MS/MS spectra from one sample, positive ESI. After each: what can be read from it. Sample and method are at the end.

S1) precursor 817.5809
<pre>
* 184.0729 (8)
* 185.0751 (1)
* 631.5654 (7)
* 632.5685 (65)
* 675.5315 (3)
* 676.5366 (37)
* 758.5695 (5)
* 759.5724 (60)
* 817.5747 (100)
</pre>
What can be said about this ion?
Tentatively the lipid PS 38:2 (C44H82NO10P, [M+H]+). What was isolated is the M+1 isotope of that ion. Retention 394 s.

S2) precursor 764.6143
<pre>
* 184.0728 (15) C5H15NO4P+
* 579.5320 (5) C37H71O4+
* 601.5169 (1)
* 623.5015 (30) C34H72O7P+
* 705.4883 (1)
* 706.5339 (9) C38H77NO8P+ (loss of C4H10)
* 721.4834 (3)
* 729.5959 (1)
* 729.6226 (1)
* 747.5977 (1)
* 764.6123 (100) C42H87NO8P+ precursor
</pre>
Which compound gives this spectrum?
Tentatively the lipid PC O-34:0;O (C42H86NO8P, [M+H]+). Retention 401 s.

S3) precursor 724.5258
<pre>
* 171.1164 (1)
* 203.1789 (2) C15H23+
* 266.2841 (2) C18H36N+
* 269.2272 (2)
* 279.2665 (3) C19H35O+
* 330.2820 (1)
* 361.2740 (56) C23H37O3+
* 364.2612 (34)
* 438.2986 (1)
* 484.2815 (5) C25H43NO6P+
* 583.5088 (21) C39H67O3+
* 706.5097 (3)
* 722.2247 (1)
* 724.5281 (100) C41H75NO7P+ precursor
</pre>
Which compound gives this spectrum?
Tentatively the lipid PE O-36:5 (C41H74NO7P, [M+H]+). Retention 407 s.

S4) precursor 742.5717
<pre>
* 184.0734 (14) C5H15NO4P+
* 339.2933 (1)
* 341.3085 (1)
* 476.3046 (1)
* 601.5165 (44) C39H69O4+
* 627.5350 (2) C41H71O4+
* 740.2307 (1)
* 742.5687 (100) C42H81NO7P+ precursor
</pre>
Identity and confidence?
C42H81NO7P+; most likely C42H80NO7P as [M+H]+. No structure assigned. Likely class: Glycerophospholipids. This scan alone may not settle the call. Retention 407 s.

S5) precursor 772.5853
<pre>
* 184.0729 (16) C5H15NO4P+
* 263.2468 (2)
* 313.2734 (7) C19H37O3+
* 337.2743 (6) C21H37O3+
* 574.5439 (2)
* 575.5002 (10) C37H67O4+
* 592.5598 (3)
* 593.5139 (3) C37H69O5+
* 754.6071 (15)
* 760.5818 (3)
* 760.6069 (2)
* 761.5886 (7)
* 762.5894 (4)
* 772.5866 (100) C43H83NO8P+ precursor
</pre>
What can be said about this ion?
Tentative composition C43H83NO8P+. This scan alone may not settle the call. Retention 408 s.

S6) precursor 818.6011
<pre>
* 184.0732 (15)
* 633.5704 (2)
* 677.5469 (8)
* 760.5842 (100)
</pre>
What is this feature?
Tentative composition C48H85NO7P+. This scan alone may not settle the call. Some main peaks are unassigned, so the spectrum may be mixed. Retention 409 s.

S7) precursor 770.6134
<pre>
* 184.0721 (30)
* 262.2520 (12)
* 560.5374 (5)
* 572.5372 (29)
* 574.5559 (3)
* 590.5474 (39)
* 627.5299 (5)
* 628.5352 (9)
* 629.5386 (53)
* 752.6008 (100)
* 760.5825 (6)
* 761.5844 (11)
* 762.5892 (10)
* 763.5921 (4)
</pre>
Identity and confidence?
Mass differences fit H2O to 752.6008, C6H12O6 to 590.5474. Formula: undetermined. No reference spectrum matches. Retention 411 s.

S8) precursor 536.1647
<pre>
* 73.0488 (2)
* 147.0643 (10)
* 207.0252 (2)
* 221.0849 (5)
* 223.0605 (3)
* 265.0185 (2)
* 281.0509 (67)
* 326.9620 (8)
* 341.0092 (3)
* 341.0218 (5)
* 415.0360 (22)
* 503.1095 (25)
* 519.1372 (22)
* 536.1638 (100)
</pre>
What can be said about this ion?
Likely siloxane background ion. Retention 414 s.

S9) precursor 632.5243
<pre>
* 133.1024 (4)
* 243.2136 (5)
* 261.2238 (7)
* 335.2616 (33) C24H33N+•
* 337.2475 (3)
* 337.2722 (46) C21H37O3+
* 339.2849 (8)
* 353.3484 (5)
* 523.4271 (3)
* 597.4924 (85)
* 615.4982 (79) C39H67O5+ (loss of NH3)
* 615.5410 (4)
* 630.5401 (3)
* 632.5240 (100) C39H70NO5+ precursor
</pre>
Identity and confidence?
Ion formula C39H70NO5+; adduct and structure open. Likely class: Glycerolipids. This scan alone may not settle the call. Retention 419 s.

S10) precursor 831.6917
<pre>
* 184.0727 (16) C5H15NO4P+
* 467.3600 (4) C23H52N2O5P+
* 603.5339 (13)
* 633.6360 (1) C46H81+
* 646.5814 (2)
* 651.5883 (1)
* 651.6488 (1)
* 669.6480 (1)
* 744.5536 (12)
* 772.5566 (1)
* 813.6458 (2)
* 813.6835 (2) C47H94N2O6P+ (loss of H2O)
* 831.6914 (100) C47H96N2O7P+ precursor
</pre>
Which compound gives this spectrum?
Tentative composition C47H96N2O7P+. Retention 421 s.

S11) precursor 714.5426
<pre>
* 135.1170 (1)
* 265.2518 (2)
* 278.2834 (2)
* 291.2679 (2)
* 325.2739 (33) C20H37O3+
* 339.2891 (73) C21H39O3+
* 376.2617 (41)
* 390.2771 (19)
* 448.2813 (2)
* 450.2965 (1)
* 462.2960 (6) C23H45NO6P+
* 573.5242 (36) C38H69O3+
* 696.5325 (4) C40H75NO6P+ (loss of H2O)
* 714.5422 (100) C40H77NO7P+ precursor
</pre>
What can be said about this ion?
Tentative composition C40H77NO7P+. Retention 422 s.

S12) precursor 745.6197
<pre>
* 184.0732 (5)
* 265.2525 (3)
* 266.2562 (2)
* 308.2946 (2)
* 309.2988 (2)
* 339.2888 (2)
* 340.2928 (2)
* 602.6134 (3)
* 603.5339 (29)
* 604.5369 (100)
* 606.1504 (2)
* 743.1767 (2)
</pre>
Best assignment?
Tentative composition C42H86N2O6P+. Retention 422 s.

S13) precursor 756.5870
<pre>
* 184.0732 (15) C5H15NO4P+
* 262.2513 (2) C18H32N+
* 263.2578 (2)
* 264.2585 (1)
* 558.5500 (1)
* 575.5543 (2)
* 576.5659 (7)
* 594.5793 (5) C38H76NO3+
* 604.5412 (2)
* 615.5318 (1) C40H71O4+
* 615.5548 (1)
* 697.4882 (1)
* 738.6141 (15)
* 756.5896 (100) C43H83NO7P+ precursor
</pre>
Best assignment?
Tentative composition C43H83NO7P+. Retention 422 s.

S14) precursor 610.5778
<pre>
* 59.0608 (1)
* 255.2287 (2)
* 264.2693 (3) C18H34N+
* 282.2740 (2)
* 283.2633 (11) C18H35O2+
* 311.2897 (1)
* 311.3029 (1)
* 312.2708 (1)
* 313.2651 (1)
* 574.5351 (1)
* 574.5626 (1)
* 575.4822 (3)
* 592.5694 (25) C38H74NO3+ (loss of H2O)
* 610.5743 (100) C38H76NO4+ precursor
</pre>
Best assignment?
Probably Cer 38:1;O3, C38H75NO4, as [M+H]+. Retention 424 s.

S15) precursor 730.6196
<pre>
* 266.2836 (2)
* 284.2931 (9) C18H38NO+
* 302.3072 (2)
* 339.2856 (1)
* 532.5452 (2)
* 550.5551 (60) C36H72NO2+
* 568.5661 (100) C36H74NO3+
* 589.5330 (2)
* 712.6028 (3)
* 730.6175 (61) C42H84NO8+ precursor
</pre>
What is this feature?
Probably HexCer 36:0;O2, C42H83NO8, as [M+H]+. Retention 425 s.

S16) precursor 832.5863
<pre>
* 184.0739 (4)
* 604.5450 (2)
* 633.5710 (1)
* 649.5153 (10)
* 745.5723 (1)
* 773.5068 (12) C43H75NaO8P+ (loss of C3H9N)
* 773.5887 (1)
* 774.5950 (18)
* 832.5851 (100) C46H84NNaO8P+ precursor
</pre>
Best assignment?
Tentative composition C46H84NNaO8P+. This scan alone may not settle the call. Retention 426 s.

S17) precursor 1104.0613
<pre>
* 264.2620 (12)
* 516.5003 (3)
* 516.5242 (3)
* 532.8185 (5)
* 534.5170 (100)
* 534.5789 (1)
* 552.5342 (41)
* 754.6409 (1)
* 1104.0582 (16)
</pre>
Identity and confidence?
Tentative composition C70H139N2O6+. Some main peaks are unassigned, so the spectrum may be mixed. Retention 434 s.

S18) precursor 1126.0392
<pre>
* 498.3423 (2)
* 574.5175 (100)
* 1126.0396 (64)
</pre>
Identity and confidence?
Tentative composition C70H138N2NaO6+. This ion alone may not settle the call. Retention 434 s.

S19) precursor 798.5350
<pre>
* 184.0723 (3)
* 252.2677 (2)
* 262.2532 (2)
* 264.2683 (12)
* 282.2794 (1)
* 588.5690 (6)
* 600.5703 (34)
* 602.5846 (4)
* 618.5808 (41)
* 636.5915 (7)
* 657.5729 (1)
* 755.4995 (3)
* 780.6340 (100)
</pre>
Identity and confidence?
Tentative composition C45H78NNaO7P+. This ion alone may not settle the call. Retention 436 s.

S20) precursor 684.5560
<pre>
* 121.1014 (3)
* 227.1727 (2)
* 269.2250 (3) C20H29+
* 293.2325 (2)
* 311.2416 (7)
* 339.2905 (78) C21H39O3+
* 385.2783 (14)
* 397.2759 (2)
* 611.4031 (5)
* 649.5157 (29) C43H69O4+ (loss of H2O + NH3)
* 649.5712 (2)
* 667.4583 (12)
* 667.5282 (32) C43H71O5+ (loss of NH3)
* 684.5562 (100) C43H74NO5+ precursor
</pre>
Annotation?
Tentative composition C43H74NO5+. Retention 455 s.

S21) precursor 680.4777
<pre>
* 383.1404 (2)
* 439.2020 (6) C26H32O4P+
* 495.2656 (20) C30H40O4P+
* 551.3287 (27) C34H48O4P+
* 607.3907 (42) C38H56O4P+ (loss of C4H11N)
* 663.4525 (100) C42H64O4P+ (loss of NH3)
* 680.4799 (16) C42H67NO4P+ precursor
</pre>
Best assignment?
[M+NH4]+ of C42H63O4P; best candidate, uncertain: Tris(2,4-di-tert-butylphenyl)phosphate, CC(C)(C)c1ccc(OP(=O)(Oc2ccc(C(C)(C)C)cc2C(C)(C)C)Oc2ccc(C(C)(C)C)cc2C(C)(C)C)c(C(C)(C)C)c1. Likely class: Organic phosphoric acids and derivatives. Retention 457 s.
Possible structures for C42H63O4P [M+NH4]+ (probability): 0.61 Tris(2,4-di-tert-butylphenyl)phosphate, CC(C)(C)c1ccc(OP(=O)(Oc2ccc(C(C)(C)C)cc2C(C)(C)C)Oc2ccc(C(C)(C)C)cc2C(C)(C)C)c(C(C)(C)C)c1 | 0.04 tris(3,5-ditert-butylphenyl) phosphate, CC(C)(C)c1cc(OP(=O)(Oc2cc(C(C)(C)C)cc(C(C)(C)C)c2)Oc2cc(C(C)(C)C)cc(C(C)(C)C)c2)cc(C(C)(C)C)c1 | 0.35 none of these

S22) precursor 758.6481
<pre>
* 184.0730 (11) C9H12O4+•
* 266.2838 (2)
* 284.2930 (5) C18H38NO+
* 302.3053 (2)
* 312.3268 (2)
* 560.5748 (2)
* 578.5869 (60) C38H76NO2+
* 596.5971 (100) C38H78NO3+
* 740.6376 (3)
* 758.6373 (93)
</pre>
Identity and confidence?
Probably HexCer 38:0;O2, C44H87NO8, as [M+H]+. Retention 458 s.

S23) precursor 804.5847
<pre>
* 184.0711 (36)
* 341.3005 (20)
* 342.3071 (20)
* 392.2903 (32) C20H43NO4P+
* 413.3028 (62)
* 606.5605 (20)
* 607.5574 (63)
* 624.6226 (43) C44H80O+•
* 625.5660 (26)
* 641.6227 (16) C44H81O2+
* 642.6301 (100) C44H82O2+•
* 663.5632 (17)
* 746.6050 (95)
* 786.6633 (32)
</pre>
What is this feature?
Tentative composition C47H83NO7P+. Likely class: Glycerophospholipids. Retention 461 s.

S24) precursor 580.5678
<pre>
* 252.2599 (2)
* 264.2678 (36) C18H34N+
* 278.2858 (3)
* 282.2830 (5)
* 292.2975 (5)
* 301.1302 (2)
* 301.1428 (3)
* 302.1458 (3)
* 544.5379 (7)
* 562.5536 (100) C37H72NO2+ (loss of H2O)
* 563.4792 (1)
* 563.5768 (3)
* 580.5643 (22) C37H74NO3+ precursor
</pre>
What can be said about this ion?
C37H74NO3+; most likely C37H73NO3 as [M+H]+. No structure assigned. This scan alone may not settle the call. Retention 465 s.

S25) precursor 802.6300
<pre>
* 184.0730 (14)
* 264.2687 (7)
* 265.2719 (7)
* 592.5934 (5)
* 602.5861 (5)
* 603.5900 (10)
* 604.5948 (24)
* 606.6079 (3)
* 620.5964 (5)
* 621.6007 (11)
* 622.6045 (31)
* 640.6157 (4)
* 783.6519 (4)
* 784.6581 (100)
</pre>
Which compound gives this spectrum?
Tentative composition C45H89NO8P+. This scan alone may not settle the call. Retention 466 s.

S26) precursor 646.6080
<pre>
* 247.2478 (1)
* 252.2690 (6) C17H34N+
* 264.2677 (32) C18H34N+
* 282.2797 (5) C18H36NO+
* 382.3673 (1)
* 616.6017 (9) C41H78NO2+ (loss of CH2O)
* 628.5974 (31)
* 646.6109 (100) C42H80NO3+ precursor
</pre>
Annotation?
Tentatively the lipid Cer 42:3;O2 (C42H79NO3, [M+H]+). Retention 467 s.

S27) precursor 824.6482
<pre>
* 184.0726 (11) C5H15NO4P+
* 644.6293 (2) C43H82NO2+
* 683.5969 (10) C45H79O4+
* 806.6763 (6)
* 824.6516 (100) C48H91NO7P+ precursor
</pre>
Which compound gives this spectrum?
Probably PC O-40:4, C48H90NO7P, as [M+H]+. Retention 468 s.

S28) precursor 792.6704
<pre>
* 252.2680 (2) C17H34N+
* 264.2682 (16) C18H34N+
* 282.2793 (2) C18H36NO+
* 366.3730 (1)
* 444.3321 (1) C24H46NO6+
* 600.6071 (2) C41H78NO+
* 612.6072 (17) C42H78NO+
* 614.6234 (5) C42H80NO+
* 630.6176 (9) C42H80NO2+
* 790.1379 (2)
* 792.6682 (100) C48H90NO7+ precursor
</pre>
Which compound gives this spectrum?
Tentatively the lipid HexCer 42:2;O2 (C48H91NO8, [M+H-H2O]+). Retention 475 s.

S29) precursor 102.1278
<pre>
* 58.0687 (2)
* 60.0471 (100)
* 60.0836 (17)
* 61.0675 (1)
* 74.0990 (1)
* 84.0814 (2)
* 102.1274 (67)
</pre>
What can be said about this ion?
Tentative composition C6H16N+. Retention 480 s.

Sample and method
Species: Mus musculus
Study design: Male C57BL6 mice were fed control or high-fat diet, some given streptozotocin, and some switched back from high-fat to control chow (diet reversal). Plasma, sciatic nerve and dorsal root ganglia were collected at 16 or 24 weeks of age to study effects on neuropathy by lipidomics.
Sample: treatment: high-fat diet, diet reversed to control; strain: C57BL/6; material: sciatic nerve; time: 24 weeks of age
Dataset: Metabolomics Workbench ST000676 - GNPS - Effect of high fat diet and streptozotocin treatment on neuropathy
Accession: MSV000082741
